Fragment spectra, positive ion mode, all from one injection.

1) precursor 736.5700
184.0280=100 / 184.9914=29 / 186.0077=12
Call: Ranked ion formulas (unconfirmed): C40H84NO6P2+ (score 0.09, explains 79%). Retention 58.7 min.

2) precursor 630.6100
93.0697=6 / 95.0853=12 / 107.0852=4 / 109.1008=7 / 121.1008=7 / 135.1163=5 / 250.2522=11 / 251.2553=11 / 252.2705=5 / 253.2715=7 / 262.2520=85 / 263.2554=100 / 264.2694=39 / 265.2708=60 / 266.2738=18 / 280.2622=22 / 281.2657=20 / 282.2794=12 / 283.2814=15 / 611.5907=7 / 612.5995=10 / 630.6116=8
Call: Neutral losses: H2O to 612.5995. By mass alone: 135.1163 C10H15+, 121.1008 C9H13+, 109.1008 C8H13+, 95.0853 C7H11+, 93.0697 C7H9+. Retention 59.9 min.

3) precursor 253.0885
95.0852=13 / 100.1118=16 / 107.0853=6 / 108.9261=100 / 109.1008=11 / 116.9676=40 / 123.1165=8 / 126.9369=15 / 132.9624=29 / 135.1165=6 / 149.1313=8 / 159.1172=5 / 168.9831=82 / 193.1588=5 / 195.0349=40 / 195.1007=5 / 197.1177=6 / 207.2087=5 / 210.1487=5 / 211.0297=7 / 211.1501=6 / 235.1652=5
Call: By mass alone: 149.1313 C11H17+, 135.1165 C10H15+, 123.1165 C9H15+, 109.1008 C8H13+, 107.0853 C8H11+, 95.0852 C7H11+. Retention 42.2 min.

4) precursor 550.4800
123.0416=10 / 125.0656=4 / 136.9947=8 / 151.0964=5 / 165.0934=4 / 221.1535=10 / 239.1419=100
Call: Ranked ion formulas (unconfirmed): C34H64NO4+ (score 0.75, explains 44%). Under C34H64NO4+: assigned ions: 239.1419 C17H19O+, 221.1535 C14H21O2+, 151.0964 C6H15O4+. Retention 43.5 min.

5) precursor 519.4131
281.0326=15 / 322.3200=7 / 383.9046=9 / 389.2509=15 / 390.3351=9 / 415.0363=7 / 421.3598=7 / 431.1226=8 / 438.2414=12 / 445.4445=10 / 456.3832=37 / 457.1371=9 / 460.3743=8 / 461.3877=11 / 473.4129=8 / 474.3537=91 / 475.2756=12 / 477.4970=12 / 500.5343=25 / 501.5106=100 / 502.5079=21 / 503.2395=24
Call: Best ion formula, uncertain: C31H55N2O4+. Retention 43.7 min.

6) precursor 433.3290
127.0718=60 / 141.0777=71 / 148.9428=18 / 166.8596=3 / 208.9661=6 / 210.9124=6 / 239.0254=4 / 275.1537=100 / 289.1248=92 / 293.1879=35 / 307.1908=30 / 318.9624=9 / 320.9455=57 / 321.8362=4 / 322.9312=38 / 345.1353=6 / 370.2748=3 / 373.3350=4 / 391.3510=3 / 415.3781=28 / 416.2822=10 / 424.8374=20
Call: Best ion formula, uncertain: C27H45O4+. Some main peaks are unassigned, so the spectrum may be mixed. Retention 61.2 min.

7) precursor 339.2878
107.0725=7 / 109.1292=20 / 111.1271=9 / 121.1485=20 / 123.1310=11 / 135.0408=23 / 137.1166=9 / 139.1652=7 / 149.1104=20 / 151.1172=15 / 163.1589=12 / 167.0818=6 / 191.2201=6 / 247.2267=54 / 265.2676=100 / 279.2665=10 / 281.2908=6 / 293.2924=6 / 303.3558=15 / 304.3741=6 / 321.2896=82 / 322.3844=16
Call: Ion formula C21H39O3+; adduct and structure open. A better scan would help confirm this. Some main peaks are unassigned, so the spectrum may be mixed. Retention 40.8 min.

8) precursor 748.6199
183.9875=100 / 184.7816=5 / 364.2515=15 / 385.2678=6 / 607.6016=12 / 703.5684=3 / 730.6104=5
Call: Neutral losses: C2H8NO4P to 607.6016. Ranked ion formulas (unconfirmed): C42H87NO7P+ (score 0.79, explains 70%). Top candidate: [M+H]+ of C42H86NO7P. Under C42H87NO7P+: main product ions: 730.6104 C42H85NO6P+, 607.6016 C40H79O3+. Retention 62.1 min.

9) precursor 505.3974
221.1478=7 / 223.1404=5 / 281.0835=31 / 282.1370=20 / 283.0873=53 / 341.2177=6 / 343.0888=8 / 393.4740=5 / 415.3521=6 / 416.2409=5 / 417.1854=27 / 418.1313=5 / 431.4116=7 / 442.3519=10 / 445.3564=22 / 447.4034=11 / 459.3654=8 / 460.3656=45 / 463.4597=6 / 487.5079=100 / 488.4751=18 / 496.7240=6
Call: Likely siloxane background ion. A better scan would help confirm this. Retention 60.1 min.

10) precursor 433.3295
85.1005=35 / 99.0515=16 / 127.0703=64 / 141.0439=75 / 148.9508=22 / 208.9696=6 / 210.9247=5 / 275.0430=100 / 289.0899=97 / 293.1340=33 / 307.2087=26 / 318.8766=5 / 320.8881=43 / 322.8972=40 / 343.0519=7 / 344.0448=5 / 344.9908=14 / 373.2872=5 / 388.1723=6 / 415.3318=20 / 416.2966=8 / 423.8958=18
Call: By mass alone: 141.0439 C9H5N2+, 85.1005 C6H13+. Retention 57.9 min.

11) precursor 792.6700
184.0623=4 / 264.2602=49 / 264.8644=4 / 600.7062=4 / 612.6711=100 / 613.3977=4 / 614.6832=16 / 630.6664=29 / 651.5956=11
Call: Best ion formula, uncertain: C48H90NO7+. Retention 58.8 min.

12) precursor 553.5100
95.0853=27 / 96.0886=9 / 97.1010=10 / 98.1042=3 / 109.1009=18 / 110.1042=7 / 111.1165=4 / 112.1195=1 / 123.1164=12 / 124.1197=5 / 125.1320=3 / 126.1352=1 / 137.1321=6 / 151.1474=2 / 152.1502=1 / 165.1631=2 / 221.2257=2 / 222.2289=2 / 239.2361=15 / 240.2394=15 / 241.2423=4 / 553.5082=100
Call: By mass alone: 165.1631 C12H21+, 151.1474 C11H19+, 137.1321 C10H17+, 125.1320 C9H17+, 123.1164 C9H15+, 111.1165 C8H15+, 109.1009 C8H13+, 97.1010 C7H13+, 95.0853 C7H11+. Retention 43.1 min.

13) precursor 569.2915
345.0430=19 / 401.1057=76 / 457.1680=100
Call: Ranked ion formulas (unconfirmed): C29H45O11+ (score 0.40, explains 100%). Retention 41.0 min.

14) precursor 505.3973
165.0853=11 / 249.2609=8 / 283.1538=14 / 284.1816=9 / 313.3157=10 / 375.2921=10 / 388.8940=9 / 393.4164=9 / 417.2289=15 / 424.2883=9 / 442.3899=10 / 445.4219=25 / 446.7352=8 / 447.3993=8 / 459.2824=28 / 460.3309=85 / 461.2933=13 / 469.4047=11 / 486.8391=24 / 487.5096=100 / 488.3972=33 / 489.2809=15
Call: Best ion formula, uncertain: C30H53N2O4+. Another ion of the same compound would help confirm this. Retention 44.5 min.

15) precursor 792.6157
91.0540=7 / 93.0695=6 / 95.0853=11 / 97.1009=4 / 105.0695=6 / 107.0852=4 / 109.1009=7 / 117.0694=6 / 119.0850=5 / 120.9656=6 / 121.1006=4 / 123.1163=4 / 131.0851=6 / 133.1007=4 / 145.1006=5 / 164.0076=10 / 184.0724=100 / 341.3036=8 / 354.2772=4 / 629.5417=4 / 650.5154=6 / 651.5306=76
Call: By mass alone: 131.0851 C10H11+, 119.0850 C9H11+, 117.0694 C9H9+, 109.1009 C8H13+, 105.0695 C8H9+, 95.0853 C7H11+, 93.0695 C7H9+, 91.0540 C7H7+. Retention 55.2 min.

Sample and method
Source: Mus musculus
Acquired on: LTQ Orbitrap Velos
Material: lung
Method: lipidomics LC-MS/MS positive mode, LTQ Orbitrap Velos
Time: 4 days
Study: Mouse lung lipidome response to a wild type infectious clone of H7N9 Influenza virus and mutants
